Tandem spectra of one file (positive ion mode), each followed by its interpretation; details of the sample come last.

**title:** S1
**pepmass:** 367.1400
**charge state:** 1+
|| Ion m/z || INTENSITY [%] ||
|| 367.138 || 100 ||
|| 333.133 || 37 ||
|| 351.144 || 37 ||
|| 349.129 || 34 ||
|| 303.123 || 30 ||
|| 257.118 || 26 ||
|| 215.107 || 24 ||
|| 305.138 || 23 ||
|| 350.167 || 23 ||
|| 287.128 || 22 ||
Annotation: Reads as metal adduct ion. Retention time: 287 s.

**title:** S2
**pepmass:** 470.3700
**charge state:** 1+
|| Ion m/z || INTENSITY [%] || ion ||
|| 453.344 || 100 || C24H45N4O4+ loss of NH3 ||
|| 454.347 || 38 ||  ||
|| 435.333 || 27 || C24H43N4O3+ loss of H2O + NH3 ||
|| 209.165 || 25 || C12H21N2O+ ||
|| 210.149 || 21 || C12H20NO2+ ||
|| 100.112 || 20 || C6H14N+ ||
|| 436.336 || 11 ||  ||
|| 226.192 || 9 || C12H24N3O+ ||
|| 336.227 || 8 ||  ||
|| 182.154 || 5 || C11H20NO+ ||
Annotation: [M+NH4]+ of C24H44N4O4; best candidate, uncertain: O=C1CCCCC(=O)NCCCCCCNC(=O)CCCCC(=O)NCCCCCCN1. Retention time: 273 s.
Possible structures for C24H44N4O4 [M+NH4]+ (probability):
  O=C1CCCCC(=O)NCCCCCCNC(=O)CCCCC(=O)NCCCCCCN1 (0.65)
  other (0.35)

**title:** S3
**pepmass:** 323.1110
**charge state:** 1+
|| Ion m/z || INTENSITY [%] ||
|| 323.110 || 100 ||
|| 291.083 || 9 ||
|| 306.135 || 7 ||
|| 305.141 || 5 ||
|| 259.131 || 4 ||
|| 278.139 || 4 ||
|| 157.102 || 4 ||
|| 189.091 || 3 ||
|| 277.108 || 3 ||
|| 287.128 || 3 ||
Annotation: By mass alone: 157.102 C12H13+. Retention time: 270 s.

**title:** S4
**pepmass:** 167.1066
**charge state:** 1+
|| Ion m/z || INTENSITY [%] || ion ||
|| 84.960 || 100 ||  ||
|| 107.086 || 57 || C8H11+ loss of C2H4O2 ||
|| 149.096 || 44 || C10H13O+ loss of H2O ||
|| 167.107 || 35 || C10H15O2+ (precursor) ||
|| 109.065 || 34 || C7H9O+ loss of C3H6O ||
|| 139.075 || 26 || C8H11O2+ loss of C2H4 ||
|| 121.101 || 22 || C9H13+ loss of CH2O2 ||
|| 93.070 || 21 || C7H9+ loss of C3H6O2 ||
|| 102.970 || 21 ||  ||
|| 111.021 || 21 ||  ||
Annotation: The ion is C10H15O2+. Retention time: 275 s.

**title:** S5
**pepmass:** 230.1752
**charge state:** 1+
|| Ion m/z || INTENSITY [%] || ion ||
|| 167.107 || 100 || C10H15O2+ loss of C2H9NO ||
|| 135.081 || 73 || C9H11O+ loss of C3H13NO2 ||
|| 181.086 || 51 ||  ||
|| 153.091 || 40 || C9H13O2+ loss of C3H11NO ||
|| 195.102 || 34 ||  ||
|| 107.086 || 25 || C8H11+ ||
|| 213.112 || 25 ||  ||
|| 163.076 || 25 ||  ||
|| 93.070 || 24 || C7H9+ ||
|| 199.096 || 20 ||  ||
Annotation: Ion C12H24NO3+, likely [M+NH4]+ of C12H20O3; structure open. Retention time: 289 s.

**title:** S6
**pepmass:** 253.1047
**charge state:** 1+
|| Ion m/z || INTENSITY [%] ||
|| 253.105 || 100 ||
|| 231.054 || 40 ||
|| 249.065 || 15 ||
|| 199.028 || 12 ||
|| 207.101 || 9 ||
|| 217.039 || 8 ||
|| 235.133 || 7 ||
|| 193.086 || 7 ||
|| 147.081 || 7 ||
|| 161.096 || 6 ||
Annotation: Ion formula probably C11H18NaO5+. Another ion of the same compound would help confirm this. Retention time: 289 s.

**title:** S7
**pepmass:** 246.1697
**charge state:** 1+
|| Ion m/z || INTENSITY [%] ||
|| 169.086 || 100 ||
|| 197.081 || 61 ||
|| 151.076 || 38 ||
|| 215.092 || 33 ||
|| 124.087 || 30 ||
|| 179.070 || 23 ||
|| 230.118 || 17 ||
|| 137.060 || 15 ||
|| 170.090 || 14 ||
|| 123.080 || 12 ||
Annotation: The ion is C12H24NO4+. Retention time: 264 s.

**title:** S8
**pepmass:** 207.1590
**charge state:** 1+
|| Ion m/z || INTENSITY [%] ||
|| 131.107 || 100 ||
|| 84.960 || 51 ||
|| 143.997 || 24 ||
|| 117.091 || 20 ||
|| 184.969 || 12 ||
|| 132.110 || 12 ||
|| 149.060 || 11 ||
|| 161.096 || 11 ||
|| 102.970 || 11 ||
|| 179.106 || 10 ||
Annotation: Ion C10H23O4+, likely [M+H]+ of C10H22O4; structure open. Retention time: 270 s.

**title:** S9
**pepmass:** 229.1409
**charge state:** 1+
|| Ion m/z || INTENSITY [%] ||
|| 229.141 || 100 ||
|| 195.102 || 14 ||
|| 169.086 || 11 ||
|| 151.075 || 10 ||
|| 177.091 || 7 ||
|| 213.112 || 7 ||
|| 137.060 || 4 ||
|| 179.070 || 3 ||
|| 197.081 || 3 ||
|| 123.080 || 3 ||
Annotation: The ion is C10H22NaO4+. Another ion of the same compound would help confirm this. Retention time: 268 s.

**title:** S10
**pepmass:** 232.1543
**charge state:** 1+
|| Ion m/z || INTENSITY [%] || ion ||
|| 179.107 || 100 || C11H15O2+ loss of 2 H2O + NH3 ||
|| 137.096 || 85 || C9H13O+ loss of C2H9NO3 ||
|| 197.118 || 78 || C11H17O3+ loss of H2O + NH3 ||
|| 119.086 || 65 || C9H11+ ||
|| 151.112 || 56 || C10H15O+ loss of CH7NO3 ||
|| 115.039 || 51 || C5H7O3+ ||
|| 165.091 || 40 || C10H13O2+ loss of CH9NO2 ||
|| 101.023 || 33 || C4H5O3+ ||
|| 155.070 || 31 || C8H11O3+ loss of C3H11NO ||
|| 136.084 || 31 ||  ||
Annotation: Ion formula probably C11H22NO4+. Retention time: 277 s.

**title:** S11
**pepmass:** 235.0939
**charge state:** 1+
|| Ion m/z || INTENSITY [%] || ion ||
|| 235.094 || 100 || C11H16NaO4+ (precursor) ||
|| 159.065 || 17 || C7H11O4+ loss of C4H5Na ||
|| 113.060 || 8 || C6H9O2+ ||
|| 168.074 || 7 ||  ||
|| 140.079 || 6 ||  ||
|| 195.101 || 6 || C11H15O3+ loss of HNaO ||
|| 115.039 || 5 || C5H7O3+ ||
|| 139.076 || 3 || C8H11O2+ loss of C3H5NaO2 ||
|| 218.112 || 3 ||  ||
|| 115.076 || 3 || C6H11O2+ ||
Annotation: Ion formula probably C11H16NaO4+. Retention time: 274 s.

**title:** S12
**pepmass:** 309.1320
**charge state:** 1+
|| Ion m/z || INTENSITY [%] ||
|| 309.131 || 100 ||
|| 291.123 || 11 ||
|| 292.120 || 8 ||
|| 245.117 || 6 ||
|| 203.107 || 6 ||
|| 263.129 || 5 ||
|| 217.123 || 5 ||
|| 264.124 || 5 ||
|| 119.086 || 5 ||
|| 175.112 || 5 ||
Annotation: Mass differences fit H2O to 291.123, CH2O2 + H2O to 245.117. By mass alone: 119.086 C9H11+. Retention time: 289 s.

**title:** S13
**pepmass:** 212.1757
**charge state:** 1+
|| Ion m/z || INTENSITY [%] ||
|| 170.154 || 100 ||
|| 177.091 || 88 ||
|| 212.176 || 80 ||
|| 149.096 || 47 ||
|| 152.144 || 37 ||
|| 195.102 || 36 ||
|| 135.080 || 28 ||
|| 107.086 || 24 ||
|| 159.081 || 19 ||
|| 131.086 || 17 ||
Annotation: Ion formula probably C11H22N3O+. A better scan would help confirm this. Retention time: 265 s.

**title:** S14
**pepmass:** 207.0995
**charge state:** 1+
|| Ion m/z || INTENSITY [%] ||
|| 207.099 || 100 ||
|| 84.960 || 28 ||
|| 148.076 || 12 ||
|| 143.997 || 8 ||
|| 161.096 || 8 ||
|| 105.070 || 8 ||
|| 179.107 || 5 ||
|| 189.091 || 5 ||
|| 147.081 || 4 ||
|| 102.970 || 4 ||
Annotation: Ion formula probably C10H16NaO3+. Another ion of the same compound would help confirm this. Retention time: 284 s.

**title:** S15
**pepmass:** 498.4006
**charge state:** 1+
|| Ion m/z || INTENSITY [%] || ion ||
|| 453.344 || 100 || C23H49O8+ loss of C2H7N ||
|| 454.347 || 37 ||  ||
|| 435.333 || 27 || C23H47O7+ loss of C2H9NO ||
|| 209.165 || 24 ||  ||
|| 210.149 || 20 || C12H20NO2+ ||
|| 100.112 || 19 ||  ||
|| 436.336 || 9 ||  ||
|| 226.192 || 8 ||  ||
|| 336.228 || 8 ||  ||
|| 182.154 || 6 || C11H20NO+ ||
Annotation: Ion formula probably C25H56NO8+. The call may need more than this one scan. Retention time: 276 s.
Possible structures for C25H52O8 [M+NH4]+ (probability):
  CCCCCCCCCCCOCCOCCOCCOCCOCCOCCOCCO (0.41)
  other (0.59)

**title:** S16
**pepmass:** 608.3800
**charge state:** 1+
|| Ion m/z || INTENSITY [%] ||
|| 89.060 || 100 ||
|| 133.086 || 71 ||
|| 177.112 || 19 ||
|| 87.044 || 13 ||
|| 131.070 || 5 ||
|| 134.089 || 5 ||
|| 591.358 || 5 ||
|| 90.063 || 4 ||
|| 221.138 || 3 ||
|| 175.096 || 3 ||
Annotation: Tentative formulas, best first: C33H54NO9+ 0.62. The first would be C33H50O9 as [M+NH4]+. Assuming C33H54NO9+: main product ions: 131.070 C6H11O3+, 87.044 C4H7O2+. Retention time: 263 s.

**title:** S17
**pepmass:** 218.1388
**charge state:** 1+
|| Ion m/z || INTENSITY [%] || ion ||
|| 137.060 || 100 || C8H9O2+ loss of C2H11NO2 ||
|| 109.065 || 21 || C7H9O+ ||
|| 201.112 || 15 || C10H17O4+ loss of NH3 ||
|| 169.086 || 13 || C9H13O3+ loss of CH7NO ||
|| 81.070 || 7 || C6H9+ ||
|| 165.091 || 5 || C10H13O2+ loss of 2 H2O + NH3 ||
|| 137.096 || 5 || C9H13O+ loss of CH7NO3 ||
|| 187.097 || 5 || C9H15O4+ loss of CH5N ||
|| 183.102 || 5 || C10H15O3+ loss of H2O + NH3 ||
|| 151.076 || 3 ||  ||
Annotation: The ion is C10H20NO4+. A better scan would help confirm this. Retention time: 288 s.

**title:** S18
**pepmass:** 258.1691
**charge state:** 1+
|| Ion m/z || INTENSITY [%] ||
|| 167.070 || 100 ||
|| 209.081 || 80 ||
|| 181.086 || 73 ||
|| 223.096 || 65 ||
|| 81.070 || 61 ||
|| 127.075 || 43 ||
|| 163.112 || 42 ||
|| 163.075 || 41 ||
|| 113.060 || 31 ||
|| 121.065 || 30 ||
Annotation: By mass alone: 81.070 C6H9+. Retention time: 273 s.

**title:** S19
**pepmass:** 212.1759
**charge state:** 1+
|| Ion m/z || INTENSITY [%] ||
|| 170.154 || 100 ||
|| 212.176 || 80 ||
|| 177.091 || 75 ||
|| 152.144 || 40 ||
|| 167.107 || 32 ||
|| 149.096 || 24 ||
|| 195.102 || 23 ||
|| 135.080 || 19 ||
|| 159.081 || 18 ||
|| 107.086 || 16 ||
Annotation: Ion formula probably C11H22N3O+. A better scan would help confirm this. Retention time: 288 s.

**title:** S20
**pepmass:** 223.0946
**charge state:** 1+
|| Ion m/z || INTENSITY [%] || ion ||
|| 223.094 || 100 || C10H16NaO4+ (precursor) ||
|| 107.049 || 17 || C7H7O+ ||
|| 165.091 || 10 || C10H13O2+ loss of H3NaO2 ||
|| 205.122 || 9 ||  ||
|| 163.112 || 9 ||  ||
|| 95.049 || 9 || C6H7O+ ||
|| 163.075 || 7 || C10H11O2+ loss of H5NaO2 ||
|| 177.091 || 6 ||  ||
|| 121.065 || 6 || C8H9O+ ||
|| 135.080 || 6 || C9H11O+ loss of CH5NaO3 ||
Annotation: Ion C10H16NaO4+, likely [M+Na]+ of C10H16O4; structure open. Retention time: 280 s.

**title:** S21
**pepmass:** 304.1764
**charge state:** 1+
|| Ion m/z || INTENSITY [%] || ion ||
|| 164.071 || 100 || C9H10NO2+ ||
|| 136.076 || 56 ||  ||
|| 259.134 || 41 ||  ||
|| 287.133 || 41 ||  ||
|| 251.127 || 41 || C14H19O4+ loss of 2 H2O + NH3 ||
|| 151.076 || 38 || C9H11O2+ ||
|| 233.117 || 37 || C14H17O3+ loss of H9NO3 ||
|| 209.080 || 36 || C11H13O4+ loss of C3H13NO2 ||
|| 213.127 || 35 ||  ||
|| 95.049 || 34 || C6H7O+ ||
Annotation: Ion formula probably C14H26NO6+. The call may need more than this one scan. Retention time: 277 s.

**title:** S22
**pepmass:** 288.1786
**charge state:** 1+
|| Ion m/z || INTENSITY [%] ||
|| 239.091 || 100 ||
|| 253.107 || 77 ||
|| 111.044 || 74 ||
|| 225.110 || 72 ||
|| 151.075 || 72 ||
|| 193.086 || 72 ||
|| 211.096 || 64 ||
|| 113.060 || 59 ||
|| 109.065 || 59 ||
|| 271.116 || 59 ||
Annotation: Unknown. Retention time: 266 s.

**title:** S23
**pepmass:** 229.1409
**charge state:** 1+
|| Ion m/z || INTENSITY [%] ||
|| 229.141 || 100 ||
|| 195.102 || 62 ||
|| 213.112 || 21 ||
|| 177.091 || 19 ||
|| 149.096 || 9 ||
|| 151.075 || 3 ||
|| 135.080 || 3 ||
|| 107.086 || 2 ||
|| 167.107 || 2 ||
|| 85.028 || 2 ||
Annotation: The ion is C10H22NaO4+. Another ion of the same compound would help confirm this. Some main peaks are unassigned, so the spectrum may be mixed. Retention time: 274 s.

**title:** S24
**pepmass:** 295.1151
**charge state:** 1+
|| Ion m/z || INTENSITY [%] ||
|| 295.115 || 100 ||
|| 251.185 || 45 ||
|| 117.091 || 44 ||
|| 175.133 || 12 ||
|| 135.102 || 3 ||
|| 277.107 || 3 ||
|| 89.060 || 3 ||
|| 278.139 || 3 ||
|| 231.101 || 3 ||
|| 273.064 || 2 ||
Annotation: By mass alone: 135.102 C6H15O3+, 89.060 C4H9O2+. Retention time: 268 s.

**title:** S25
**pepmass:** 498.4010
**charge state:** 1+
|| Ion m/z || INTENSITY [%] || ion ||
|| 453.344 || 100 || C23H49O8+ loss of C2H7N ||
|| 454.347 || 37 ||  ||
|| 435.333 || 27 || C23H47O7+ loss of C2H9NO ||
|| 209.165 || 25 ||  ||
|| 210.149 || 22 || C12H20NO2+ ||
|| 100.112 || 20 ||  ||
|| 436.336 || 10 ||  ||
|| 226.192 || 9 ||  ||
|| 336.228 || 8 ||  ||
|| 182.154 || 5 || C11H20NO+ ||
Annotation: Ion formula probably C25H56NO8+. The call may need more than this one scan. Retention time: 270 s.

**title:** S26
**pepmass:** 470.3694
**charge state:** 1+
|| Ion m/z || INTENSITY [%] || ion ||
|| 453.344 || 100 || C24H45N4O4+ loss of NH3 ||
|| 454.347 || 39 ||  ||
|| 435.333 || 26 || C24H43N4O3+ loss of H2O + NH3 ||
|| 209.165 || 23 || C12H21N2O+ ||
|| 210.149 || 20 || C12H20NO2+ ||
|| 100.112 || 18 || C6H14N+ ||
|| 436.336 || 11 ||  ||
|| 226.192 || 8 || C12H24N3O+ ||
|| 336.228 || 8 ||  ||
|| 182.154 || 5 || C11H20NO+ ||
Annotation: [M+NH4]+ of C24H44N4O4; best candidate, uncertain: O=C1CCCCC(=O)NCCCCCCNC(=O)CCCCC(=O)NCCCCCCN1. Class: Lactams. Retention time: 281 s.
Possible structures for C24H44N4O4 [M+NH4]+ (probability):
  O=C1CCCCC(=O)NCCCCCCNC(=O)CCCCC(=O)NCCCCCCN1 (0.66)
  other (0.34)

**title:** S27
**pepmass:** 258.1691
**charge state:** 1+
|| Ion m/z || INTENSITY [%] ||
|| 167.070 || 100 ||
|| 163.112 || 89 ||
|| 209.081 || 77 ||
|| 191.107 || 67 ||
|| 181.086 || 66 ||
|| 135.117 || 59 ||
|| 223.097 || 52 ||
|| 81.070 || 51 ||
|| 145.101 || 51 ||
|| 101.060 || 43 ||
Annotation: By mass alone: 135.117 C10H15+, 81.070 C6H9+. Retention time: 279 s.

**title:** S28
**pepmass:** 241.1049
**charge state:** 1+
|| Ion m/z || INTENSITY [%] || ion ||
|| 241.105 || 100 || C10H18NaO5+ (precursor) ||
|| 167.070 || 29 || C9H11O3+ loss of CH7NaO2 ||
|| 99.044 || 16 || C5H7O2+ ||
|| 191.107 || 15 ||  ||
|| 107.049 || 14 || C7H7O+ ||
|| 149.096 || 10 || C10H13O+ loss of H5NaO4 ||
|| 95.049 || 9 || C6H7O+ ||
|| 181.086 || 7 || C10H13O3+ loss of H5NaO2 ||
|| 177.091 || 6 ||  ||
|| 163.112 || 6 ||  ||
Annotation: Ion C10H18NaO5+, likely [M+Na]+ of C10H18O5; structure open. Retention time: 290 s.

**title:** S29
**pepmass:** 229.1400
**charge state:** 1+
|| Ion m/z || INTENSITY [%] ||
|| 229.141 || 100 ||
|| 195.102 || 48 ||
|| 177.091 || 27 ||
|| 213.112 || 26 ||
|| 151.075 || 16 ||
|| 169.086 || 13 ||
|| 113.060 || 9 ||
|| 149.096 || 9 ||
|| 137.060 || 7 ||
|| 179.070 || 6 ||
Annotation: No annotation. Retention time: 262 s.

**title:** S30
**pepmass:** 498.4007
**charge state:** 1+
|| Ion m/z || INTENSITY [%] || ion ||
|| 453.344 || 100 || C23H49O8+ loss of C2H7N ||
|| 435.333 || 46 || C23H47O7+ loss of C2H9NO ||
|| 454.347 || 36 ||  ||
|| 209.165 || 25 ||  ||
|| 322.249 || 24 ||  ||
|| 436.336 || 17 ||  ||
|| 114.091 || 16 ||  ||
|| 226.192 || 8 ||  ||
|| 228.160 || 6 || C12H22NO3+ ||
|| 96.081 || 6 ||  ||
Annotation: Ion formula probably C25H56NO8+. The call may need more than this one scan. Retention time: 264 s.
Possible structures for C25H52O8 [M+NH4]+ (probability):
  CCCCCCCCCCCOCCOCCOCCOCCOCCOCCOCCO (0.35)
  other (0.65)

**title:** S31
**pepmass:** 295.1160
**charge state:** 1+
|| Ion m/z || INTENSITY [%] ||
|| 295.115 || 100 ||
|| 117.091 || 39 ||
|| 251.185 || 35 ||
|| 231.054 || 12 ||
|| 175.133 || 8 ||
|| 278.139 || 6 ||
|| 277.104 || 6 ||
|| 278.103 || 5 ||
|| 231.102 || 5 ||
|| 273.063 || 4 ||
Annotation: Unknown. Retention time: 262 s.

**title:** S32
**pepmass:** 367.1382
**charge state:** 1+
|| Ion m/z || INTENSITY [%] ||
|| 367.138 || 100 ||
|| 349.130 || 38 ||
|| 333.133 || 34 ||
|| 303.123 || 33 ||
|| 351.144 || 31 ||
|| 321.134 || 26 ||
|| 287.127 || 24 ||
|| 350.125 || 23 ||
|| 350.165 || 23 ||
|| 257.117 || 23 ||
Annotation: Reads as metal adduct ion. Retention time: 267 s.

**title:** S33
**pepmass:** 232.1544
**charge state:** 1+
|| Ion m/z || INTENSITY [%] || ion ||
|| 179.108 || 100 || C11H15O2+ loss of 2 H2O + NH3 ||
|| 100.112 || 88 || C6H14N+ ||
|| 115.075 || 83 || C6H11O2+ ||
|| 151.112 || 57 || C10H15O+ loss of CH7NO3 ||
|| 160.133 || 50 || C8H18NO2+ loss of C3H4O2 ||
|| 188.107 || 50 ||  ||
|| 97.065 || 42 || C6H9O+ ||
|| 159.117 || 41 ||  ||
|| 137.096 || 40 || C9H13O+ loss of C2H9NO3 ||
|| 119.085 || 38 || C9H11+ ||
Annotation: Ion formula probably C11H22NO4+. Retention time: 265 s.

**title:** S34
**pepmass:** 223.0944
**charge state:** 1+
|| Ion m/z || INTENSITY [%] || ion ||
|| 223.094 || 100 || C10H16NaO4+ (precursor) ||
|| 131.107 || 38 || C7H15O2+ loss of C3HNaO2 ||
|| 149.060 || 13 || C9H9O2+ loss of CH7NaO2 ||
|| 207.159 || 10 ||  ||
|| 163.112 || 10 ||  ||
|| 163.075 || 9 || C10H11O2+ loss of H5NaO2 ||
|| 121.065 || 9 || C8H9O+ ||
|| 135.080 || 7 || C9H11O+ loss of CH5NaO3 ||
|| 107.049 || 6 || C7H7O+ ||
|| 177.091 || 6 ||  ||
Annotation: Ion C10H16NaO4+, likely [M+Na]+ of C10H16O4; structure open. Retention time: 274 s.

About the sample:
Source given for the study: environmental samples
Instrument: Q Exactive
Preparation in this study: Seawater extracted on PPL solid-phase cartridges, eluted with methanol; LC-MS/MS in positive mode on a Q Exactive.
Extract: PPL solid-phase extraction
Material: seawater dissolved organic matter
Method: positive mode
Project: Marine DOM Hawaii K-Bay Survey
Accession: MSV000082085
